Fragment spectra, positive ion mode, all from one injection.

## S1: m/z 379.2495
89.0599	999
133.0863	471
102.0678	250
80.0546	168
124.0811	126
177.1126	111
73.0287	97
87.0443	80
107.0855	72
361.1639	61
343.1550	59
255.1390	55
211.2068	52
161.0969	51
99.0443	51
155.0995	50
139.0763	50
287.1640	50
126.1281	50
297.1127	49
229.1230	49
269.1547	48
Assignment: Tentative composition C22H35O5+. This scan alone may not settle the call. Estimated probability 0.74. Observed at 786 s.
Peak formulas, by exact mass: 73.0287 C3H5O2+; 87.0443 C4H7O2+; 99.0443 C5H7O2+; 107.0855 C8H11+; 139.0763 C8H11O2+; 161.0969 C11H13O+; 211.2068 C14H27O+

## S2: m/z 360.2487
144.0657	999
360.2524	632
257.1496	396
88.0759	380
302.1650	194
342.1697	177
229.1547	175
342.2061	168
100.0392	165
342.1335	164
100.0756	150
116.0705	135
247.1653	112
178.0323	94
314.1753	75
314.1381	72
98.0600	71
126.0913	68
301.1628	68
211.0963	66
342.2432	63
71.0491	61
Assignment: Fragments with one fitting formula: 144.0657 C6H10NO3+, 126.0913 C7H12NO+, 116.0705 C5H10NO2+, 100.0756 C5H10NO+, 100.0392 C4H6NO2+, 98.0600 C5H8NO+, 88.0759 C4H10NO+, 71.0491 C4H7O+. Formula candidates: C17H34N3O5+ 0.13. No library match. Observed at 786 s.

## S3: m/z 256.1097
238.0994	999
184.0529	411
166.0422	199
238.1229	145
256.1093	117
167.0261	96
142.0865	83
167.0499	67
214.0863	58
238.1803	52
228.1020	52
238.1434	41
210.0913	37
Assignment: [M+H]+ of C13H18ClNO2; best candidate, uncertain: Radafaxine, CC1NC(C)(C)COC1(O)c1cccc(Cl)c1. Estimated probability 0.57. Observed at 792 s.
Peak formulas, by exact mass: 142.0865 C7H12NO2+; 166.0422 C9H9ClN+ (C4H10O2 lost); 167.0261 C9H8ClO+ (C4H11NO lost); 184.0529 C9H11ClNO+ (C4H8O lost); 238.0994 C13H17ClNO+ (H2O lost); 256.1093 precursor
Candidates for C13H18ClNO2 [M+H]+, with the chance of each: Radafaxine, CC1NC(C)(C)COC1(O)c1cccc(Cl)c1, p=0.57; hydroxybupropion, CC(NC(C)(C)CO)C(=O)c1cccc(Cl)c1, p=0.28; not listed, p=0.15

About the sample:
Acquired on: Q Exactive HF
Sample metadata: material: river surface water; extract: solid-phase extraction (HLB disk), acetonitrile/water 10:90; method: LC-HRMS Q Exactive HF, positive mode; setting: river, Luxembourg monitoring
Project: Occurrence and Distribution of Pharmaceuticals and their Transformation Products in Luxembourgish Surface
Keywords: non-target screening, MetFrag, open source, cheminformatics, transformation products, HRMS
